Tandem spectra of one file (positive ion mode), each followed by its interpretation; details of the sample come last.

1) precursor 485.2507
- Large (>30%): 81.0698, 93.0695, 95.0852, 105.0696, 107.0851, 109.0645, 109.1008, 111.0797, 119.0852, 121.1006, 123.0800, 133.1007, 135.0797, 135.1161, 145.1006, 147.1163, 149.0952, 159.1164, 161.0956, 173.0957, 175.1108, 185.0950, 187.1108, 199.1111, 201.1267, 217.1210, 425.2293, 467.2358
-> By mass alone: 159.1164 C12H15+, 147.1163 C11H15+, 145.1006 C11H13+, 135.1161 C10H15+, 135.0797 C9H11O+, 133.1007 C10H13+, 123.0800 C8H11O+, 121.1006 C9H13+, 119.0852 C9H11+, 111.0797 C7H11O+, 109.1008 C8H13+, 109.0645 C7H9O+, 107.0851 C8H11+, 105.0696 C8H9+, 95.0852 C7H11+, 93.0695 C7H9+, 81.0698 C6H9+. Elutes at 9.1 min.

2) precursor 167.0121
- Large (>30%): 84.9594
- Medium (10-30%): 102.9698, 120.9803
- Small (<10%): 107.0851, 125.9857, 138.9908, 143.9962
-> Reads as inorganic or metal-containing ion. (p = 0.80). Elutes at 9.0 min.

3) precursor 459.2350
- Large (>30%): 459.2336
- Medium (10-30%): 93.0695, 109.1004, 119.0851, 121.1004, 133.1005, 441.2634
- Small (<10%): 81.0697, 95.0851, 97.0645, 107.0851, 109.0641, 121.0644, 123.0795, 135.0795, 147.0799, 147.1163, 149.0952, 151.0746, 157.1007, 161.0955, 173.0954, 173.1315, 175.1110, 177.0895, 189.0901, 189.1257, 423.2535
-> By mass alone: 173.1315 C13H17+, 157.1007 C12H13+, 147.1163 C11H15+, 133.1005 C10H13+, 121.1004 C9H13+, 121.0644 C8H9O+, 119.0851 C9H11+, 109.1004 C8H13+, 109.0641 C7H9O+, 107.0851 C8H11+, 97.0645 C6H9O+, 95.0851 C7H11+, 93.0695 C7H9+, 81.0697 C6H9+. Elutes at 9.1 min.

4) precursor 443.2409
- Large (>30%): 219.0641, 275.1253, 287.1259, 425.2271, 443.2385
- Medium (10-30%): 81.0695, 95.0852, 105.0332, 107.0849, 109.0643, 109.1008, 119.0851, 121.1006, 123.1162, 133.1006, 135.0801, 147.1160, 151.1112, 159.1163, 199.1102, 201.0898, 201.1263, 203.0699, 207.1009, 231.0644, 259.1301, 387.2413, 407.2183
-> By mass alone: 159.1163 C12H15+, 151.1112 C10H15O+, 147.1160 C11H15+, 135.0801 C9H11O+, 133.1006 C10H13+, 123.1162 C9H15+, 121.1006 C9H13+, 119.0851 C9H11+, 109.1008 C8H13+, 109.0643 C7H9O+, 107.0849 C8H11+, 95.0852 C7H11+, 81.0695 C6H9+. Elutes at 9.6 min.

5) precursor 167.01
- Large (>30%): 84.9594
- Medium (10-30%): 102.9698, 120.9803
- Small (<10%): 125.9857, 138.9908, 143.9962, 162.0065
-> Likely calcium adduct ion: CaC3H8N2O2Na+. (p = 0.86). Elutes at 8.6 min.

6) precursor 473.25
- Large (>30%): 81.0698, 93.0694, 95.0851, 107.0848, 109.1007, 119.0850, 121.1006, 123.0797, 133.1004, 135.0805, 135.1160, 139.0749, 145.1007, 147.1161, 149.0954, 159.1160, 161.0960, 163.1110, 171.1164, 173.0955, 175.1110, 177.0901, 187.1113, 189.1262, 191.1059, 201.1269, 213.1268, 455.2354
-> By mass alone: 171.1164 C13H15+, 163.1110 C11H15O+, 159.1160 C12H15+, 149.0954 C10H13O+, 147.1161 C11H15+, 145.1007 C11H13+, 135.1160 C10H15+, 135.0805 C9H11O+, 133.1004 C10H13+, 123.0797 C8H11O+, 121.1006 C9H13+, 119.0850 C9H11+, 109.1007 C8H13+, 107.0848 C8H11+, 95.0851 C7H11+, 93.0694 C7H9+, 81.0698 C6H9+. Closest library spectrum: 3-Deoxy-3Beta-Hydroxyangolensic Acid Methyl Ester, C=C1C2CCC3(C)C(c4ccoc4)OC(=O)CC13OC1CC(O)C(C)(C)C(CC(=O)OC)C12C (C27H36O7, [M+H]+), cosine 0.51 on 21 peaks; too weak to name it. Elutes at 9.1 min.

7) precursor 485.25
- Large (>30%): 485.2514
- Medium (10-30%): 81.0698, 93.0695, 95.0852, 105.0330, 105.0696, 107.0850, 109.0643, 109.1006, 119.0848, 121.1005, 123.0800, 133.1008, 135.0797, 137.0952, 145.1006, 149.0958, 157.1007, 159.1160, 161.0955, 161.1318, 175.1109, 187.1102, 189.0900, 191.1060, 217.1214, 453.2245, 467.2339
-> By mass alone: 161.1318 C12H17+, 159.1160 C12H15+, 157.1007 C12H13+, 149.0958 C10H13O+, 145.1006 C11H13+, 135.0797 C9H11O+, 133.1008 C10H13+, 123.0800 C8H11O+, 121.1005 C9H13+, 119.0848 C9H11+, 109.1006 C8H13+, 109.0643 C7H9O+, 107.0850 C8H11+, 105.0696 C8H9+, 95.0852 C7H11+, 93.0695 C7H9+, 81.0698 C6H9+. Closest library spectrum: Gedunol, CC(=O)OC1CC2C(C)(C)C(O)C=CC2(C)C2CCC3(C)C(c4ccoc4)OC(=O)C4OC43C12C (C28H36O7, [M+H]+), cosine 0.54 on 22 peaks; too weak to name it. Elutes at 9.4 min.

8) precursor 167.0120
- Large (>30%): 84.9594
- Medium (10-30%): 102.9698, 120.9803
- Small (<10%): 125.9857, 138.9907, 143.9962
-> Reads as inorganic or metal-containing ion. (p = 0.80). Elutes at 8.8 min.

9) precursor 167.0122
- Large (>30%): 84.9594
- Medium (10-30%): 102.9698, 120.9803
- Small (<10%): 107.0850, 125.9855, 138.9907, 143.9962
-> Reads as inorganic or metal-containing ion. (p = 0.80). Elutes at 8.2 min.

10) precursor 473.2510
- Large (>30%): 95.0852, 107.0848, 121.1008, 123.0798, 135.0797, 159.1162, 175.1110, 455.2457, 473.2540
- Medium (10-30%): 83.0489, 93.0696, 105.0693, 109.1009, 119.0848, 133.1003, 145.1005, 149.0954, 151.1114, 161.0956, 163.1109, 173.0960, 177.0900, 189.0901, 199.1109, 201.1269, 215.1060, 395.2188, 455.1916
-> By mass alone: 163.1109 C11H15O+, 159.1162 C12H15+, 151.1114 C10H15O+, 149.0954 C10H13O+, 145.1005 C11H13+, 135.0797 C9H11O+, 133.1003 C10H13+, 123.0798 C8H11O+, 121.1008 C9H13+, 119.0848 C9H11+, 109.1009 C8H13+, 107.0848 C8H11+, 105.0693 C8H9+, 95.0852 C7H11+, 93.0696 C7H9+, 83.0489 C5H7O+. Elutes at 8.6 min.

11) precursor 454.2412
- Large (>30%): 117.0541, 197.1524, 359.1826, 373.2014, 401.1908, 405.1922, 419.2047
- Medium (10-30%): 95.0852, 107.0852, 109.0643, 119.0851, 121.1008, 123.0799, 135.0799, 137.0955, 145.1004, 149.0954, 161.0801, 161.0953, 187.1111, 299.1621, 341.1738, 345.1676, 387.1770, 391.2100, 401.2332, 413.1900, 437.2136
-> By mass alone: 149.0954 C10H13O+, 145.1004 C11H13+, 137.0955 C9H13O+, 135.0799 C9H11O+, 123.0799 C8H11O+, 121.1008 C9H13+, 119.0851 C9H11+, 117.0541 C5H9O3+, 109.0643 C7H9O+, 107.0852 C8H11+, 95.0852 C7H11+. Elutes at 8.2 min.

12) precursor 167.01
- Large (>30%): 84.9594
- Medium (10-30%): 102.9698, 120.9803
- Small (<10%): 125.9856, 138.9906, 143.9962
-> Likely calcium adduct ion: CaC3H8N2O2Na+. (p = 0.86). Elutes at 8.3 min.

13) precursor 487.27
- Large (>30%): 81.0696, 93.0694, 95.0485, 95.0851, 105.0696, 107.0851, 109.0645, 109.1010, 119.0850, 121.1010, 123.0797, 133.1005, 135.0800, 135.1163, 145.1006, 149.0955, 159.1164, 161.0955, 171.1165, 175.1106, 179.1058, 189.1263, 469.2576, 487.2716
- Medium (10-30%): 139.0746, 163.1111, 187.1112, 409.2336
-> By mass alone: 171.1165 C13H15+, 163.1111 C11H15O+, 159.1164 C12H15+, 149.0955 C10H13O+, 145.1006 C11H13+, 135.1163 C10H15+, 135.0800 C9H11O+, 133.1005 C10H13+, 123.0797 C8H11O+, 121.1010 C9H13+, 119.0850 C9H11+, 109.1010 C8H13+, 109.0645 C7H9O+, 107.0851 C8H11+, 105.0696 C8H9+, 95.0851 C7H11+, 93.0694 C7H9+, 81.0696 C6H9+. Elutes at 9.0 min.

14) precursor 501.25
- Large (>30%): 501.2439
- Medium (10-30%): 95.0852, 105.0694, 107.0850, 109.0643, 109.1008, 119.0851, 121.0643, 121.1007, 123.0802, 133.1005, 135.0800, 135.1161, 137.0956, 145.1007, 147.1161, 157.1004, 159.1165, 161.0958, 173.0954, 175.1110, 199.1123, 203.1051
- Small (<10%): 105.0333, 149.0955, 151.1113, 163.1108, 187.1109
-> By mass alone: 163.1108 C11H15O+, 159.1165 C12H15+, 157.1004 C12H13+, 151.1113 C10H15O+, 149.0955 C10H13O+, 147.1161 C11H15+, 145.1007 C11H13+, 137.0956 C9H13O+, 135.1161 C10H15+, 135.0800 C9H11O+, 133.1005 C10H13+, 123.0802 C8H11O+, 121.1007 C9H13+, 121.0643 C8H9O+, 119.0851 C9H11+, 109.1008 C8H13+, 109.0643 C7H9O+, 107.0850 C8H11+, 105.0694 C8H9+, 95.0852 C7H11+. Elutes at 8.8 min.

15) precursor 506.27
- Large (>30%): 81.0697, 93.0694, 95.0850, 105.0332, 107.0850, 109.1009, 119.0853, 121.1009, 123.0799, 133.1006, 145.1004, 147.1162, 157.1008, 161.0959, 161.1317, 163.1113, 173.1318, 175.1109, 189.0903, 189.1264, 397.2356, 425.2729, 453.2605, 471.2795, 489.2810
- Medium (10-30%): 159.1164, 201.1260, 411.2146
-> By mass alone: 173.1318 C13H17+, 163.1113 C11H15O+, 161.1317 C12H17+, 159.1164 C12H15+, 157.1008 C12H13+, 147.1162 C11H15+, 145.1004 C11H13+, 133.1006 C10H13+, 123.0799 C8H11O+, 121.1009 C9H13+, 119.0853 C9H11+, 109.1009 C8H13+, 107.0850 C8H11+, 95.0850 C7H11+, 93.0694 C7H9+, 81.0697 C6H9+. Elutes at 9.6 min.

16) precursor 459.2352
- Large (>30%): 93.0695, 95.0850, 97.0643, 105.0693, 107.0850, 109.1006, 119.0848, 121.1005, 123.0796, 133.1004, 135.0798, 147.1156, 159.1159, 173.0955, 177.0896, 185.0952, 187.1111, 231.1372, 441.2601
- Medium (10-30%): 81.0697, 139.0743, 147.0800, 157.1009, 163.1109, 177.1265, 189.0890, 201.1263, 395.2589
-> By mass alone: 163.1109 C11H15O+, 159.1159 C12H15+, 157.1009 C12H13+, 147.1156 C11H15+, 135.0798 C9H11O+, 133.1004 C10H13+, 121.1005 C9H13+, 119.0848 C9H11+, 109.1006 C8H13+, 107.0850 C8H11+, 105.0693 C8H9+, 97.0643 C6H9O+, 95.0850 C7H11+, 93.0695 C7H9+, 81.0697 C6H9+. Elutes at 8.9 min.

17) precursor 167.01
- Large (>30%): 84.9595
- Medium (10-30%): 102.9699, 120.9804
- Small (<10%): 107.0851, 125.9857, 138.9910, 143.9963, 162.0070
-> Likely calcium adduct ion: CaC3H8N2O2Na+. (p = 0.86). Elutes at 8.9 min.

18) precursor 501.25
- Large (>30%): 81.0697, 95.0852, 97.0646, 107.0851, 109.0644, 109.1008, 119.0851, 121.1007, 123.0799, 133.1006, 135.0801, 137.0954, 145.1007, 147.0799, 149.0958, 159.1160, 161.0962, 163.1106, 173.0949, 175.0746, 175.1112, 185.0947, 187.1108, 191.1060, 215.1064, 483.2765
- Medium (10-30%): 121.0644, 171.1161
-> By mass alone: 171.1161 C13H15+, 159.1160 C12H15+, 149.0958 C10H13O+, 145.1007 C11H13+, 137.0954 C9H13O+, 135.0801 C9H11O+, 133.1006 C10H13+, 123.0799 C8H11O+, 121.1007 C9H13+, 121.0644 C8H9O+, 119.0851 C9H11+, 109.1008 C8H13+, 109.0644 C7H9O+, 107.0851 C8H11+, 97.0646 C6H9O+, 95.0852 C7H11+, 81.0697 C6H9+. Elutes at 9.0 min.

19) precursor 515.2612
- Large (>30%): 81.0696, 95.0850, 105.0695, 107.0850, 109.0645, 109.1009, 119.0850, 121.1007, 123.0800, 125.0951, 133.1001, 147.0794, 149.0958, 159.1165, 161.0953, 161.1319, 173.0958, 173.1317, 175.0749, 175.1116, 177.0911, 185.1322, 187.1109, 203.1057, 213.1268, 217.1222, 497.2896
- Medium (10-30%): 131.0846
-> By mass alone: 173.1317 C13H17+, 161.1319 C12H17+, 159.1165 C12H15+, 149.0958 C10H13O+, 133.1001 C10H13+, 131.0846 C10H11+, 123.0800 C8H11O+, 121.1007 C9H13+, 119.0850 C9H11+, 109.1009 C8H13+, 109.0645 C7H9O+, 107.0850 C8H11+, 105.0695 C8H9+, 95.0850 C7H11+, 81.0696 C6H9+. Elutes at 8.8 min.

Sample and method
Source given for the study: environmental samples
Acquired on: Q Exactive
Material: soil dissolved organic matter
Setting: Amazon rain-forest soil
Method: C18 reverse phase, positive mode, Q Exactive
Extract: solid phase extraction (PPL), methanol
Dataset: Soil DOM
